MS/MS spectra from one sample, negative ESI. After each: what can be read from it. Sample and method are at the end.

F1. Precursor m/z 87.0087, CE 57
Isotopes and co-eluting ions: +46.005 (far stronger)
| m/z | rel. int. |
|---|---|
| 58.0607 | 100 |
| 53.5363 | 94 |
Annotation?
Tentative composition C3H3O3-. This scan alone may not settle the call. Some main peaks are unassigned, so the spectrum may be mixed. RT = 503 s

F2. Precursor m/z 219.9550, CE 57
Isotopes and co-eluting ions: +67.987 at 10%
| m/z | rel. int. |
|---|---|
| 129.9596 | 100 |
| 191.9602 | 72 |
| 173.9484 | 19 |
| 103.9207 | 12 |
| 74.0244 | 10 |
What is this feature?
Likely inorganic or metal-containing ion. RT = 503 s

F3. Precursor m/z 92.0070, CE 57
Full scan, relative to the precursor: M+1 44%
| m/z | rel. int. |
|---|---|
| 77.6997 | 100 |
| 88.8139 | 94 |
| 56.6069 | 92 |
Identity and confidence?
Tentative composition C2H3O4-. The selected precursor is its M+1 isotope peak. RT = 501 s

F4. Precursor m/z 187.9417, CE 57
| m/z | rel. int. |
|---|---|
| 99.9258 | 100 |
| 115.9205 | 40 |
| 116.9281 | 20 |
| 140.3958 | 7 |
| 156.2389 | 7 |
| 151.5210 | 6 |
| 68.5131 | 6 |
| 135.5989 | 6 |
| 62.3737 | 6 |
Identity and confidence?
Likely inorganic or metal-containing ion. RT = 500 s

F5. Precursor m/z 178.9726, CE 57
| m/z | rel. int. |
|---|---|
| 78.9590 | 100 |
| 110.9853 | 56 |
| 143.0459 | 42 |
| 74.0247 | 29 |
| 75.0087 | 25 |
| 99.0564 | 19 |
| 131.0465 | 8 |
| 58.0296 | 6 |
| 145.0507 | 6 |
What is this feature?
Tentative composition C2H5NaO6P-. Another ion of the same compound would help confirm this. The spectrum may be mixed. RT = 502 s.
Peak assignments: 110.9853 CH4O4P- loss of CHNaO2 | 78.9590 O3P- | 75.0087 C2H3O3-

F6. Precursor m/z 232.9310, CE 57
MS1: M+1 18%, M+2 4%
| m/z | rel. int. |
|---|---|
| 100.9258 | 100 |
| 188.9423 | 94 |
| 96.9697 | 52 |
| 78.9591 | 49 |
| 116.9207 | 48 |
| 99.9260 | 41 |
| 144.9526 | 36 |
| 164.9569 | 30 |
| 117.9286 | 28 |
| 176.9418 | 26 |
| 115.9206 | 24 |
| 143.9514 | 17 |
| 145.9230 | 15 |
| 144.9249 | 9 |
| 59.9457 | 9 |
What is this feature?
Likely inorganic or metal-containing ion. RT = 502 s

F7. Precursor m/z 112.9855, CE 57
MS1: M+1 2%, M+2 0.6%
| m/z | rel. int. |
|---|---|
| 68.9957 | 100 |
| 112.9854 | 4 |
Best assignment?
Likely formula C2HF3O2 ([M-H]-, ion C2F3O2-). Likely class: Carboxylic acids and derivatives. This scan alone may not settle the call. RT = 501 s.
Structure candidates for C2HF3O2 [M-H]-, most likely first: Trifluoroacetic acid, O=C(O)C(F)(F)F: 0.43 | 2,2-difluoro-2-hydroxyacetyl fluoride, O=C(F)C(O)(F)F: 0.12 | fluoro 2,2-difluoroacetate, O=C(OF)C(F)F: 0.03 | none of these: 0.42
Peak assignments: 112.9854 C2F3O2- (precursor) | 68.9957 CF3- loss of CO2

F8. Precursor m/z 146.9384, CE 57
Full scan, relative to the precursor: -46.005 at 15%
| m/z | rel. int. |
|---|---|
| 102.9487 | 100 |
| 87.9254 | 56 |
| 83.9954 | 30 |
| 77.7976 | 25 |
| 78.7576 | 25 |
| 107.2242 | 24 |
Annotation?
Reads as iron adduct ion (FeC2H3O4-). RT = 501 s

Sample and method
Organism: Homo sapiens
Mass spectrometer: Thermo Q Exactive HF hybrid Orbitrap
Sample: material: A549 cells; treatment: mock infection (DMEM only); strain: A549; time: 4 days; genotype: Human
Project: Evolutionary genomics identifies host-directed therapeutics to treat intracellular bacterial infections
